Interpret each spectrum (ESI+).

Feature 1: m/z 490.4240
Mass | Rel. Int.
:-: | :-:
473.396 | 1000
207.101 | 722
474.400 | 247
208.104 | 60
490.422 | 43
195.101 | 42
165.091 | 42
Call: [M+NH4]+ of C31H52O3; probably alpha-TOCHOPHERYL ACETATE, CC(=O)Oc1c(C)c(C)c2c(c1C)CCC(C)(CCCC(C)CCCC(C)CCCC(C)C)O2 or a near isomer. Likely class: Prenol lipids. It comes off at 18.7 min.
Structure candidates for C31H52O3 [M+NH4]+, most likely first: alpha-TOCHOPHERYL ACETATE, CC(=O)Oc1c(C)c(C)c2c(c1C)CCC(C)(CCCC(C)CCCC(C)CCCC(C)C)O2: 77%; none of these: 23%
Peaks: 165.091 C10H13O2+; 195.101 C11H15O3+; 207.101 C12H15O3+; 473.396 C31H53O3+; 490.422 precursor

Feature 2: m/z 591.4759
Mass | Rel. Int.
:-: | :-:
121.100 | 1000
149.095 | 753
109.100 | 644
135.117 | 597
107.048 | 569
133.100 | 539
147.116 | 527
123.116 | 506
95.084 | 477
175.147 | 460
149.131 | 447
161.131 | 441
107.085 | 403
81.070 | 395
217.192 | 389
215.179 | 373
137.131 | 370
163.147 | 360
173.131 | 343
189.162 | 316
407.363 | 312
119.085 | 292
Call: Best ion formula, uncertain: C40H63O3+. This scan alone may not settle the call. It comes off at 18.7 min.
Peaks: 81.070 C6H9+; 95.084 C7H11+; 107.048 C7H7O+; 107.085 C8H11+; 109.100 C8H13+; 119.085 C9H11+; 137.131 C10H17+; 149.095 C10H13O+; 163.147 C12H19+; 189.162 C14H21+; 215.179 C16H23+

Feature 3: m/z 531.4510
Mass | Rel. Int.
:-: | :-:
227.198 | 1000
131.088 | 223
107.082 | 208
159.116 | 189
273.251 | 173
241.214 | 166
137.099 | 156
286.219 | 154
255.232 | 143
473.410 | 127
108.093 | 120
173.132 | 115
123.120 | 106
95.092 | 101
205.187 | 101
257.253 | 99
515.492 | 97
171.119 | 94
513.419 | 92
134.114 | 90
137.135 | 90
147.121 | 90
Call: The ion is C33H59N2O3+. Another ion of the same compound would help confirm this. Some main peaks are unassigned, so the spectrum may be mixed. It comes off at 18.7 min.

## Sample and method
Source given for the study: eudicotyledons
Acquired on: Maxis II q-TOF
Preparation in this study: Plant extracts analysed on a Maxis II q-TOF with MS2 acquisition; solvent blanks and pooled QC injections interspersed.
Data set: Various plant parts
